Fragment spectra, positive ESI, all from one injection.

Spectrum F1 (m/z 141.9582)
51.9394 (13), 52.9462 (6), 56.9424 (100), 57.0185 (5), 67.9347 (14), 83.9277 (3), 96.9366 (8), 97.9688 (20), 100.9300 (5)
Likely inorganic or metal-containing ion. Estimated probability 0.80.

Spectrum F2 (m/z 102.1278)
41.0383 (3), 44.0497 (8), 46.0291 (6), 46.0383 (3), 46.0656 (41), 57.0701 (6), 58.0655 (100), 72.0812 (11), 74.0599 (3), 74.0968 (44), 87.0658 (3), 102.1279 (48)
Likely Triethylamine, CCN(CC)CC (C6H15N, [M+H]+). Class: Organonitrogen compounds. Estimated probability 0.80.
Assigned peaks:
44.0497 = C2H6N+
46.0656 = C2H8N+
57.0701 = C4H9+
58.0655 = C3H8N+
72.0812 = C4H10N+
74.0968 = C4H12N+
102.1279 = C6H16N+ precursor
Possible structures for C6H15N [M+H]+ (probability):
0.80 Triethylamine, CCN(CC)CC
0.20 not listed

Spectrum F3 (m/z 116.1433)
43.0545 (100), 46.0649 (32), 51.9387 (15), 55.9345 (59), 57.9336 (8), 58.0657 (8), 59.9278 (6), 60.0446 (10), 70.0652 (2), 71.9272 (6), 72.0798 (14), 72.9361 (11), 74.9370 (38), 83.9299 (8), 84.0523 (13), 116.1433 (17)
C7H18N+; most likely C7H17N as [M+H]+. No structure assigned.

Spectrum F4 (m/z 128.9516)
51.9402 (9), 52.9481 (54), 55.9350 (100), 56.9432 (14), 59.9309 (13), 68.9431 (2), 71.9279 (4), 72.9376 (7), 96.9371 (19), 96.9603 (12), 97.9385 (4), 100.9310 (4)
Likely inorganic or metal-containing ion. Estimated probability 0.80.

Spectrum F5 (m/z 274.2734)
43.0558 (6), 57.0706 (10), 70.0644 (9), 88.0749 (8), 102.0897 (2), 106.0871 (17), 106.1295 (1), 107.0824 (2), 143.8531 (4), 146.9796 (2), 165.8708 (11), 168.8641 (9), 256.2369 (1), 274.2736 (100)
C16H36NO2+; most likely C16H35NO2 as [M+H]+. No structure assigned.

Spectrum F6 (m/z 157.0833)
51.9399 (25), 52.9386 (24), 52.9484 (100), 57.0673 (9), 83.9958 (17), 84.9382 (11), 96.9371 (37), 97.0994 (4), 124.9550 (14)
Likely inorganic or metal-containing ion. Estimated probability 0.80.

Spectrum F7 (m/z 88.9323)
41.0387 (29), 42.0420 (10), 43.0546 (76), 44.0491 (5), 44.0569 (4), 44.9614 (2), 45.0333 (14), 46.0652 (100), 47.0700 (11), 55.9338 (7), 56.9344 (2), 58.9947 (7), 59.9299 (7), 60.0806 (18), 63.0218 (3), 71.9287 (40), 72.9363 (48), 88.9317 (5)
Likely iron adduct ion: FeHO2+. Estimated probability 0.97.

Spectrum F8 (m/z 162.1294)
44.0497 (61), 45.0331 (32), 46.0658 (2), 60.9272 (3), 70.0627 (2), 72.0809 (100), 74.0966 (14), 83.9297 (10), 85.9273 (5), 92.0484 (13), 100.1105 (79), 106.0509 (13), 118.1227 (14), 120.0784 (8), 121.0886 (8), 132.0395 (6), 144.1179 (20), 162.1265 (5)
Mass differences fit H2O to 144.1179. Small ions: 74.0966 C4H12N+, 72.0809 C4H10N+, 44.0497 C2H6N+.

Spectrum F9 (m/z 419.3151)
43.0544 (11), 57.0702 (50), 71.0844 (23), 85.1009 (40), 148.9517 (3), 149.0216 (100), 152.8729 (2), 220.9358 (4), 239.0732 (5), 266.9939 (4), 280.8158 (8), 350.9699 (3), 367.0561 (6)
Best ion formula, uncertain: C26H43O4+. The call may need more than this one scan. Estimated probability 0.77.
Assigned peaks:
43.0544 = C3H7+
57.0702 = C4H9+
71.0844 = C5H11+
85.1009 = C6H13+

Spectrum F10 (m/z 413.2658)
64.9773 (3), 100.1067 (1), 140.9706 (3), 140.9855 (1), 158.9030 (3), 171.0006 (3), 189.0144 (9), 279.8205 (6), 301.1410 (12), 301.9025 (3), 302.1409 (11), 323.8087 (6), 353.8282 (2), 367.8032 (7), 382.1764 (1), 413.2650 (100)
Tentatively Diisooctyl phthalate, CC(C)CCCCCOC(=O)c1ccccc1C(=O)OCCCCCC(C)C or a related isomer (C24H38O4, [M+Na]+).

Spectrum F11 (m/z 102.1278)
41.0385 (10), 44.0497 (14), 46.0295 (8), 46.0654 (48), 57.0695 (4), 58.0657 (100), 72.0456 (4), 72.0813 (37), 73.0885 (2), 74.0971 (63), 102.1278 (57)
Likely Triethylamine, CCN(CC)CC (C6H15N, [M+H]+). Class: Organonitrogen compounds. Estimated probability 0.80.
Assigned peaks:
41.0385 = C3H5+
44.0497 = C2H6N+
46.0654 = C2H8N+
58.0657 = C3H8N+
72.0813 = C4H10N+
74.0971 = C4H12N+
102.1278 = C6H16N+ precursor
Possible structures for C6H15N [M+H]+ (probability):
0.80 Triethylamine, CCN(CC)CC
0.20 not listed

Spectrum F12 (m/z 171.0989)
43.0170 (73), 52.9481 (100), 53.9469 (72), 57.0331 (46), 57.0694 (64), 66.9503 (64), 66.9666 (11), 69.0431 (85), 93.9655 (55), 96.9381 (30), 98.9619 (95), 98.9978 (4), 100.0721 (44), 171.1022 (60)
Small ions: 57.0694 C4H9+, 43.0170 C2H3O+.

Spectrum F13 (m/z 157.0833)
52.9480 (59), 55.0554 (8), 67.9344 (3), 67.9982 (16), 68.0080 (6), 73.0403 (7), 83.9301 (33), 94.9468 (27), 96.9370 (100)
Likely inorganic or metal-containing ion. Estimated probability 0.80.

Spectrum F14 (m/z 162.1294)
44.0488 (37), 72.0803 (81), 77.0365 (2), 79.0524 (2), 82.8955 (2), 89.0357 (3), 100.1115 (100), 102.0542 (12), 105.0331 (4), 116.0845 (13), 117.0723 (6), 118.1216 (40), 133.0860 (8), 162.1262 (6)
Small ions: 100.1115 C6H14N+, 72.0803 C4H10N+, 44.0488 C2H6N+.

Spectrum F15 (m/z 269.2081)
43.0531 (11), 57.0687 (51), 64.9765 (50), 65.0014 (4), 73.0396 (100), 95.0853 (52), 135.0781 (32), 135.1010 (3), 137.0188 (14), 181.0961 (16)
No confident match or formula.

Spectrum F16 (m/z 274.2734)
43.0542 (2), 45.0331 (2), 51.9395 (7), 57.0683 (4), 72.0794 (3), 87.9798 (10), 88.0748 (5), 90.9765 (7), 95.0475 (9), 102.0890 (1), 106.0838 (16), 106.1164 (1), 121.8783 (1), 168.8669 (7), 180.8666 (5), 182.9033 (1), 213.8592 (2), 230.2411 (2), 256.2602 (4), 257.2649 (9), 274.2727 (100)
Best ion formula, uncertain: C16H36NO2+.

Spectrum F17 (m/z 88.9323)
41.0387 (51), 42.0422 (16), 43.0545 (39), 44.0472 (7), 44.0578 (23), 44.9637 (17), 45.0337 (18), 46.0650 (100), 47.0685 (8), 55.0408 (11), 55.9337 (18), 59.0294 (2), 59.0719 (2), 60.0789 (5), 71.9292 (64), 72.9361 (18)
Likely iron adduct ion: FeHO2+. Estimated probability 0.97.

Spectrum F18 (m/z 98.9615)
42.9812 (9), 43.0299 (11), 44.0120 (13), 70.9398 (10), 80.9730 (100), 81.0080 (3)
Likely inorganic or metal-containing ion. Estimated probability 0.65.

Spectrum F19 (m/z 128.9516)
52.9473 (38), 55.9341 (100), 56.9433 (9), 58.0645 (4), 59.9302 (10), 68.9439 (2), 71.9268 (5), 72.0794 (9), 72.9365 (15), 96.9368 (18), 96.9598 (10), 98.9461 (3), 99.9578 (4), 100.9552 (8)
Likely inorganic or metal-containing ion. Estimated probability 0.80.

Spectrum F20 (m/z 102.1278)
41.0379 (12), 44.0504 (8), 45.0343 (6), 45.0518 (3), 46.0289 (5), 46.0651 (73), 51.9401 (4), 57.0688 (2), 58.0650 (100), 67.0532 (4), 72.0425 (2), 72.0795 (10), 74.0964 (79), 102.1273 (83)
Likely Triethylamine, CCN(CC)CC (C6H15N, [M+H]+). Class: Organonitrogen compounds. Estimated probability 0.80.
Assigned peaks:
41.0379 = C3H5+
46.0651 = C2H8N+
58.0650 = C3H8N+
74.0964 = C4H12N+
102.1273 = C6H16N+ precursor
Possible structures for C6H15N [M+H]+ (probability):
0.80 Triethylamine, CCN(CC)CC
0.20 not listed

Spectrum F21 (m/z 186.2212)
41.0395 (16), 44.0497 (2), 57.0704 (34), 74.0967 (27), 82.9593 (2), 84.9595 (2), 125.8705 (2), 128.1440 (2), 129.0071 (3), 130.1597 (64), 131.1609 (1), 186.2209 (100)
Ion formula C12H28N+; adduct and structure open. Class: Organonitrogen compounds. Estimated probability 1.00.
Assigned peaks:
41.0395 = C3H5+
57.0704 = C4H9+
74.0967 = C4H12N+
186.2209 = C12H28N+ precursor

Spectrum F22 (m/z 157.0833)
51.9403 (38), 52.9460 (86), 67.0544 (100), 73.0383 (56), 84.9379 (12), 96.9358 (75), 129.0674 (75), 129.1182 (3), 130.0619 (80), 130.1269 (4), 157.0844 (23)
Likely inorganic or metal-containing ion. A better scan would help confirm this. Estimated probability 0.78.

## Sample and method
Organism: Homo sapiens
Mass spectrometer: 6545 Q-TOF LC/MS
Dataset: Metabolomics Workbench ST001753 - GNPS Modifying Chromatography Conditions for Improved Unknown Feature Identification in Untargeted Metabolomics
